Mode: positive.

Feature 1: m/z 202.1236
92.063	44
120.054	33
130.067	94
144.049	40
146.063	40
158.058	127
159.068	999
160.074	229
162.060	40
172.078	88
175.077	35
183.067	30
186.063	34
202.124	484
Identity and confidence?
Likely 2-butyl-1H-quinolin-4-one, CCCCc1cc(=O)c2ccccc2[nH]1 (C13H15NO, [M+H]+). Likely class: Quinolines and derivatives. Retention 2.9 min.
Chance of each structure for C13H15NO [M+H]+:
- 0.74 2-butyl-1H-quinolin-4-one, CCCCc1cc(=O)c2ccccc2[nH]1
- 0.03 2-(2-methylpropyl)-1H-quinolin-4-one, CC(C)Cc1cc(=O)c2ccccc2[nH]1
- 0.23 none of these

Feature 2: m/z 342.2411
70.066	264	C4H8N+
86.095	111	C5H12N+
140.145	47
166.062	37
181.105	32
183.142	150
196.106	34
201.167	33
223.112	37
229.155	999	C11H21N2O3+
230.158	174
231.157	37
259.165	33
Annotation?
[M+H]+ of C17H31N3O4; a weak lead is diprotin A, CCC(C)C(N)C(=O)N1CCCC1C(=O)NC(C(=O)O)C(C)CC or something close to it. Likely class: Carboxylic acids and derivatives. Retention 2.5 min.
Chance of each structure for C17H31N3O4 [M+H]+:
- 0.32 diprotin A, CCC(C)C(N)C(=O)N1CCCC1C(=O)NC(C(=O)O)C(C)CC
- 0.06 Ile-Pro-Leu, CCC(C)C(N)C(=O)N1CCCC1C(=O)NC(CC(C)C)C(=O)O
- 0.62 none of these

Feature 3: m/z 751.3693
136.074	107
166.090	114
169.136	288	C9H17N2O+
181.099	244	C14H13+
197.131	224	C15H17+
199.107	181	C9H15N2O3+
209.091	122	C10H13N2O3+
229.110	109	C12H13N4O+
233.126	385
234.131	90
244.128	97
245.135	125
261.124	443	C14H17N2O3+
262.129	93
263.142	999
264.141	131	C18H18NO+
326.168	361
327.190	75
360.198	192
374.167	117
392.171	187
461.241	232
462.232	71
489.235	597
490.238	156
491.238	175
588.297	98
751.376	234
What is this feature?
[M+H]+ of C38H50N6O10; probably CC(C)C(NC(=O)C1CCCN1C(=O)C(N)Cc1ccc(O)cc1)C(=O)NC(CCC(=O)O)C(=O)N1CCCC1C(=O)NC(Cc1ccccc1)C(=O)O or a near isomer. Retention 2.8 min.
Chance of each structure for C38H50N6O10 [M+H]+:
- 0.71 CC(C)C(NC(=O)C1CCCN1C(=O)C(N)Cc1ccc(O)cc1)C(=O)NC(CCC(=O)O)C(=O)N1CCCC1C(=O)NC(Cc1ccccc1)C(=O)O
- 0.29 none of these

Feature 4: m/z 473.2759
70.068	91
120.079	166	C8H10N+
140.134	53
161.079	67
165.109	50
169.105	56
183.151	75	C10H19N2O+
200.127	53	C10H18NO3+
201.122	50	C9H17N2O3+
215.130	51
217.134	320	C13H17N2O+
218.140	96
224.772	51
225.107	53
229.156	999
230.163	64	C14H20N3+
240.164	66
245.137	139	C12H21O5+
254.127	64	C15H16N3O+
260.172	54
263.139	53	C14H19N2O3+
267.158	56
329.727	54
357.656	69
360.200	72
362.166	53
376.226	53
427.243	62
Identity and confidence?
C25H37N4O5+; most likely C25H36N4O5 as [M+H]+. No structure assigned. Likely class: Polypeptides. This scan alone may not settle the call. Retention 2.8 min.
Chance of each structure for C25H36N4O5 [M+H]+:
- 0.15 CCC(C)C(NC(=O)C1CCCN1C(=O)C(Cc1ccccc1)NC(=O)C1CCCN1)C(=O)O (in silico)
- 0.03 CC(C)CC(NC(=O)C1CCCN1C(=O)C(Cc1ccccc1)NC(=O)C1CCCN1)C(=O)O (in silico)
- 0.82 none of these

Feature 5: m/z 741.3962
70.066	56	C4H8N+
120.076	64	C3H10N3O2+
155.081	191	C7H11N2O2+
183.150	254	C10H19N2O+
189.144	60	C6H17N6O+
211.153	57
213.085	56
217.134	135	C13H17N2O+
230.115	999
231.119	106
233.094	63
240.169	73
245.130	93
252.135	102
269.156	60
302.152	124
337.225	284
338.234	89
365.216	244
387.233	56
399.204	91
440.249	104
484.291	420
485.290	84
512.286	534
513.293	137
594.325	161
741.395	364	precursor
Best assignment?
[M+H]+ of C36H52N8O9; a weak lead is CCC(C)C(NC(=O)C1CCCN1C(=O)CNC(=O)C1CCCN1C(=O)C(N)Cc1ccccc1)C(=O)N1CCCC1C(=O)NC(CC(N)=O)C(=O)O or something close to it. Retention 2.6 min.
Chance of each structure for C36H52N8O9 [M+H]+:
- 0.53 CCC(C)C(NC(=O)C1CCCN1C(=O)CNC(=O)C1CCCN1C(=O)C(N)Cc1ccccc1)C(=O)N1CCCC1C(=O)NC(CC(N)=O)C(=O)O
- 0.03 CC(C)CC(NC(=O)C1CCCN1C(=O)CNC(=O)C1CCCN1C(=O)C(N)Cc1ccccc1)C(=O)N1CCCC1C(=O)NC(CC(N)=O)C(=O)O (in silico)
- 0.44 none of these

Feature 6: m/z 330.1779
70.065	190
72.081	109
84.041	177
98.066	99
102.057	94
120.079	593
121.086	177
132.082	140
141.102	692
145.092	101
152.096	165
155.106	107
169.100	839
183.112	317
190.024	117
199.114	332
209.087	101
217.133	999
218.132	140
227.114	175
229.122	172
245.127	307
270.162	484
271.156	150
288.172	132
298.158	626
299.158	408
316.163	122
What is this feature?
Best ion formula, uncertain: C12H28NO9+. The call may need more than this one scan. Much of the strong signal is not assigned to this ion. Retention 2.8 min.

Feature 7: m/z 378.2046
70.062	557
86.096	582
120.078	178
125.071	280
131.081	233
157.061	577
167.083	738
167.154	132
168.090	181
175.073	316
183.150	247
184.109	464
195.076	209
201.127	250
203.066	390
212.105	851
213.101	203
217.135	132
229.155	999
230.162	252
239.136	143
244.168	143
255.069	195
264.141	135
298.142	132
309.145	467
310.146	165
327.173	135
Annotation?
Likely magnesium adduct ion: MgC18H30N2O5+. Retention 2.6 min.

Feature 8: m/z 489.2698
86.096	103	C5H12N+
98.059	136	C5H8NO+
104.056	113
116.073	145
120.079	179	C8H10N+
136.076	507	C8H10NO+
137.080	106
183.149	584	C10H19N2O+
184.149	94
198.114	92	C10H16NO3+
207.073	108	C5H11N4O5+
211.144	987	C11H19N2O2+
217.136	294	C13H17N2O+
218.132	131
233.129	999	C13H17N2O2+
234.131	90
244.128	131	C10H18N3O4+
245.129	220	C14H17N2O2+
246.124	126	C13H16N3O2+
261.127	508	C19H17O+
262.120	112
263.146	99
279.134	542	C14H19N2O4+
280.134	92
341.178	144
374.196	120	C21H28NO5+
376.185	205	C19H26N3O5+
378.107	97
Best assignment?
Best ion formula, uncertain: C25H37N4O6+. This scan alone may not settle the call. Retention 2.5 min.
Chance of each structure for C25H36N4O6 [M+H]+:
- 0.18 CC(C)CC(N)C(=O)N1CCCC1C(=O)NC(Cc1ccc(O)cc1)C(=O)N1CCCC1C(=O)O
- 0.03 CCC(C)C(N)C(=O)N1CCCC1C(=O)NC(Cc1ccc(O)cc1)C(=O)N1CCCC1C(=O)O (in silico)
- 0.79 none of these

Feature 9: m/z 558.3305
166.089	32
167.121	37
171.147	83
195.113	49	C10H15N2O2+
199.142	46
263.141	999
264.144	101
265.145	34
360.194	973	C19H26N3O4+
361.197	125
Which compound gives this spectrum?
[M+H]+ of C29H43N5O6; probably CC(C)C(N)C(=O)NC(C(=O)N1CCCC1C(=O)N1CCCC1C(=O)NC(Cc1ccccc1)C(=O)O)C(C)C or a near isomer. Retention 2.8 min.
Chance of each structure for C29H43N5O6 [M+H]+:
- 0.77 CC(C)C(N)C(=O)NC(C(=O)N1CCCC1C(=O)N1CCCC1C(=O)NC(Cc1ccccc1)C(=O)O)C(C)C
- 0.23 none of these

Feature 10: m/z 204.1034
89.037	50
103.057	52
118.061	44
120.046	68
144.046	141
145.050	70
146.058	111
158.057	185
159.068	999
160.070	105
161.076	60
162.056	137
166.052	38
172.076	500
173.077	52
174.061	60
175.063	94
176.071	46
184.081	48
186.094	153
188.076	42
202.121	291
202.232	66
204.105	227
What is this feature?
Likely calcium adduct ion: CaC9H19NNa+. Retention 2.8 min.

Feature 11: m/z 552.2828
71.051	66
149.076	57
170.126	59	C6H17N3NaO+
183.146	200	C8H20N2NaO+
195.081	92	C14H11O+
204.131	57
205.051	55
211.141	209
212.135	81
216.076	53
217.133	82
229.154	442
230.164	92
245.122	97
251.138	57
255.138	62
279.082	55
291.168	59
296.141	361
310.209	59
322.178	55
342.143	288
394.733	60
439.194	999
440.198	172
448.214	64
475.262	57
552.277	805	precursor
Annotation?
C27H39N5NaO6+; most likely C27H39N5O6 as [M+Na]+. No structure assigned. This ion alone may not settle the call. Retention 2.9 min.

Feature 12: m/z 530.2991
122.077	31
127.088	79	C6H11N2O+
155.084	290	C12H11+
156.087	33
183.144	63
217.142	64
218.138	33
229.157	999
230.157	163
245.125	57	C9H17N4O4+
252.136	63
268.171	32
270.150	45	C17H20NO2+
274.154	31
284.143	72	C21H18N+
286.178	88
302.146	36
371.213	43	C25H27N2O+
383.227	157
393.215	75
407.249	31
Identity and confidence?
[M+H]+ of C27H39N5O6; a weak lead is CCC(C)C(NC(=O)C1CCCN1C(=O)CNC(=O)C1CCCN1C(=O)C(N)Cc1ccccc1)C(=O)O or something close to it. Likely class: Polypeptides. Retention 2.7 min.
Chance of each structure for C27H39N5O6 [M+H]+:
- 0.36 CCC(C)C(NC(=O)C1CCCN1C(=O)CNC(=O)C1CCCN1C(=O)C(N)Cc1ccccc1)C(=O)O
- 0.08 CC(C)CC(NC(=O)C1CCCN1C(=O)CNC(=O)C1CCCN1C(=O)C(N)Cc1ccccc1)C(=O)O (in silico)
- 0.04 CCC(C)C(NC(=O)C1CCCN1C(=O)C(Cc1ccccc1)NC(=O)C1CCCN1C(=O)CN)C(=O)O
- 0.52 none of these

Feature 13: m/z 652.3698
180.112	42
183.149	55	C10H19N2O+
208.111	129	C15H14N+
209.100	52
211.145	88	C11H19N2O2+
217.120	370
219.131	37
226.123	155	C15H16NO+
236.072	44
244.128	66
268.159	50
276.172	70
294.183	43
296.153	41
314.170	999
315.173	235
316.176	43
321.199	71
322.188	103
339.203	184
340.210	56
391.239	44	C18H35N2O7+
418.250	50
427.246	41
436.251	50
617.339	40
634.358	175	C30H48N7O8+ (loss of H2O)
635.361	103
Best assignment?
C30H50N7O9+; most likely C30H49N7O9 as [M+H]+. No structure assigned. Likely class: Polypeptides. Retention 2.4 min.
Chance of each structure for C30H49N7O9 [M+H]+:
- 0.13 CC(C)CC(NC(=O)C1CCCN1C(=O)C(N)CCC(N)=O)C(=O)N1CCCC1C(=O)N1CCCC1C(=O)NC(C(=O)O)C(C)O (in silico)
- 0.87 none of these

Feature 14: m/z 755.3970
86.096	39
167.079	37
168.087	48
181.096	38
183.147	38
184.109	113	C8H14N3O2+
195.069	50
212.103	916	C9H14N3O3+
229.155	999	C11H21N2O3+
230.153	146
267.130	38
292.130	50
309.146	83
310.160	51
316.153	133
327.162	60
343.192	58
344.199	67
413.208	71
414.192	47
423.230	102
440.250	799
441.250	266
482.221	64
499.234	41
510.217	39
527.245	68
553.341	64
What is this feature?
C33H55N8O12+; most likely C33H54N8O12 as [M+H]+. No structure assigned. Retention 2.6 min.

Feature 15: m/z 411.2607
70.066	137	C4H8N+
81.045	74	C4H5N2+
112.112	79	C7H14N+
118.061	77	C3H8N3O2+
139.119	70
141.130	84
142.112	79
153.102	999	C8H13N2O+
154.105	123
165.068	98	C8H9N2O2+
169.135	453	C9H17N2O+
170.142	86
175.032	79
181.095	407	C9H13N2O2+
195.140	77	C12H19O2+
197.124	490	C5H17N4O4+
198.137	72
201.115	88
215.139	713	C10H19N2O3+
216.138	151	C14H18NO+
223.160	72
227.145	70
235.156	130
241.083	67	C10H13N2O5+
262.160	72	C19H20N+
269.162	77
272.161	70	C12H22N3O4+
298.182	200	C19H24NO2+
What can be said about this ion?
C20H35N4O5+; most likely C20H34N4O5 as [M+H]+. No structure assigned. Retention 2.4 min.

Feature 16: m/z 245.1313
70.066	183	C4H8N+
84.080	51	C5H10N+
93.069	62	C7H9+
94.074	45
98.072	55
103.046	40
110.076	68
112.024	217
120.082	339	C8H10N+
121.085	66
126.080	85
129.104	57
142.094	87
146.060	70	C9H8NO+ (loss of C5H9NO)
148.077	72	C9H10NO+ (loss of C5H7NO)
153.063	245
153.999	64
154.073	999
155.075	234
159.055	81	C9H7N2O+ (loss of C5H10O)
172.113	247	C12H14N+ (loss of C2H3NO2)
173.110	94
184.111	49	C13H14N+ (loss of CH3NO2)
186.114	66
189.126	45	C13H17O+ (loss of CN2O)
200.108	130	C13H14NO+ (loss of CH3NO)
208.111	57
217.131	70	C13H17N2O+ (loss of CO)
Identity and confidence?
Best ion formula, uncertain: C14H17N2O2+. This scan alone may not settle the call. Retention 2.4 min.
Chance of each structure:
- 0.24 cyclo(L-Phe-D-Pro), O=C1NC(Cc2ccccc2)C(=O)N2CCCC12 as [M+H]+
- 0.09 Prolylyphenylalanine, O=C(O)C(Cc1ccccc1)NC(=O)C1CCCN1 as [M+H-H2O]+
- 0.67 none of these

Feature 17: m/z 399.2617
70.068	48
72.086	52
102.057	48	C4H8NO2+
115.088	63	C5H11N2O+
116.070	127	C5H10NO2+
126.124	57
129.102	49	C6H13N2O+
143.117	195	C7H15N2O+
169.130	46
172.119	44
183.143	75
193.127	43	C6H17N4O3+
200.143	44	C14H18N+
201.127	44	C14H17O+
214.122	49	C14H16NO+
215.149	55	C9H19N4O2+
229.154	999	C11H21N2O3+
230.155	117
233.138	48	C11H21O5+
237.092	46
240.154	46	C8H22N3O5+
250.103	48
259.124	46
300.166	48
307.018	60
340.145	49
364.182	46
368.110	60
Which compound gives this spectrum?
Best ion formula, uncertain: C19H35N4O5+. Retention 2.4 min.
Chance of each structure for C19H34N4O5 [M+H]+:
- 0.15 CCC(C)C(NC(=O)C1CCCN1C(=O)C(NC(=O)C(C)N)C(C)C)C(=O)O
- 0.85 none of these

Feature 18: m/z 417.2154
70.063	76
84.080	60	C5H10N+
104.056	37
116.072	51	C5H10NO2+
120.083	155
127.089	340
128.089	73
141.104	45	C7H13N2O+
155.081	999	C7H11N2O2+
156.084	78
174.056	43	C10H8NO2+
183.109	34
188.111	47
199.117	36
214.056	59
216.129	45
217.132	125	C13H17N2O+
245.131	64
255.922	35
263.138	103	C14H19N2O3+
264.746	36
266.086	45
275.155	36
281.097	40
289.011	66
298.192	37
302.146	34
332.173	45
Best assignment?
C21H29N4O5+; most likely C21H28N4O5 as [M+H]+. No structure assigned. Likely class: Polypeptides. This scan alone may not settle the call. Retention 2.5 min.
Chance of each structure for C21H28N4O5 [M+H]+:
- 0.12 NCC(=O)N1CCCC1C(=O)NC(Cc1ccccc1)C(=O)N1CCCC1C(=O)O (in silico)
- 0.88 none of these

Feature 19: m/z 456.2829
86.096	173	C5H12N+
98.053	167
128.071	116	C6H10NO2+
157.100	111	C12H13+
158.116	125
169.131	343
175.117	111
183.108	167	C4H15N4O4+
193.092	99	C5H13N4O4+
197.131	142
198.125	99	C9H16N3O2+
201.082	99
215.140	148	C10H19N2O3+
225.126	99
226.121	312
229.151	190
242.141	105
243.151	162	C15H19N2O+
245.132	102
260.168	201
261.159	97	C15H21N2O2+
263.142	999
267.137	122
302.921	114
309.155	99	C14H21N4O4+
357.214	463	C16H29N4O5+ (loss of C5H9NO)
360.195	531	C19H26N3O4+ (loss of C2H12N2O2)
413.866	105
Identity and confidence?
C21H38N5O6+; most likely C21H37N5O6 as [M+H]+. No structure assigned. This scan alone may not settle the call. Retention 2.5 min.
Chance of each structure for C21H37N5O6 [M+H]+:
- 0.14 CC(C)CC(NC(=O)C(CCC(N)=O)NC(=O)C1CCCN1C(=O)C(N)C(C)C)C(=O)O (in silico)
- 0.04 CCC(C)C(NC(=O)C(CCC(N)=O)NC(=O)C1CCCN1C(=O)C(N)C(C)C)C(=O)O (in silico)
- 0.82 none of these

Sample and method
Organism: Pseudomonas aeruginosa
MS platform: microTOF LC
Study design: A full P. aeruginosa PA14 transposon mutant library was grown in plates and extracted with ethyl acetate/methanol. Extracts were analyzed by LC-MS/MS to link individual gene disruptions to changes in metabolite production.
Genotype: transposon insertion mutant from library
Extract: ethyl acetate/methanol
Strain: PA14
Title: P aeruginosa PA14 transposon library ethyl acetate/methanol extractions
Keywords: proteomics
